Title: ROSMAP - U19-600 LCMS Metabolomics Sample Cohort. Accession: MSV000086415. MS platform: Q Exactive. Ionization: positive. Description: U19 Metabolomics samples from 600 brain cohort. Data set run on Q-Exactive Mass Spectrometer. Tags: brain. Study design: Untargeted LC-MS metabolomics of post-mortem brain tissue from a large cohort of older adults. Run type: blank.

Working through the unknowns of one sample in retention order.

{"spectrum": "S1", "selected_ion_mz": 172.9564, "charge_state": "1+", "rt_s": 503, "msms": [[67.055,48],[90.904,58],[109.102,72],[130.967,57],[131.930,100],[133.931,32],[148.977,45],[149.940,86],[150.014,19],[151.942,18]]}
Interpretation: Likely inorganic or metal-containing ion. This scan alone may not settle the call. (p = 0.78)

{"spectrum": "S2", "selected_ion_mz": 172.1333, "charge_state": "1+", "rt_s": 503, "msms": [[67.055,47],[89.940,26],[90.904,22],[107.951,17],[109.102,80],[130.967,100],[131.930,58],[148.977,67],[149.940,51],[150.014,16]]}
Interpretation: Ion C9H18NO2+, likely [M+NH4]+ of C9H14O2; structure open. Some main peaks are unassigned, so the spectrum may be mixed.

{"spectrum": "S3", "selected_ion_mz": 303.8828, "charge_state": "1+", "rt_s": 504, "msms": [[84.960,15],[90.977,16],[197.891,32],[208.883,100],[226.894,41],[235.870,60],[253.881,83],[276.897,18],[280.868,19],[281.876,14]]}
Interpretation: Likely inorganic or metal-containing ion. (p = 0.80)

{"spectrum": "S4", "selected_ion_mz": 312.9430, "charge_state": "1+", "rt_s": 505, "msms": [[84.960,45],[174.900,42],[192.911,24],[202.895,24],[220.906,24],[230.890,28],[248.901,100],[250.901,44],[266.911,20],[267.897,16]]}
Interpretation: Likely inorganic or metal-containing ion. (p = 0.80)

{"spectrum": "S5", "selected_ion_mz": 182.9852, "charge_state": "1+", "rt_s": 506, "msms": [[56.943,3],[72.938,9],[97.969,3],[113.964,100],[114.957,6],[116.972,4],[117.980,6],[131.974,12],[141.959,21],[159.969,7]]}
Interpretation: Likely inorganic or metal-containing ion. (p = 0.80)

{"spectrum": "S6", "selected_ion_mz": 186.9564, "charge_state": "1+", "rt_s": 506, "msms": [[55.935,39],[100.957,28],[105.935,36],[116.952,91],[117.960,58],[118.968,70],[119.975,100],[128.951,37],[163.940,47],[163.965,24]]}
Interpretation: Likely inorganic or metal-containing ion. (p = 0.80)

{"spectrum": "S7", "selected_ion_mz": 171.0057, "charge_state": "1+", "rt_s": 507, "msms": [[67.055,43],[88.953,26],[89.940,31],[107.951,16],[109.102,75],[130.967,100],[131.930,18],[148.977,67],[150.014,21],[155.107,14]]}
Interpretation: No annotation.

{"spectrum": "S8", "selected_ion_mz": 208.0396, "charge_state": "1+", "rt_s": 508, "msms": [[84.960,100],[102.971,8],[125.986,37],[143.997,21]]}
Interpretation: Likely inorganic or metal-containing ion. (p = 0.80)
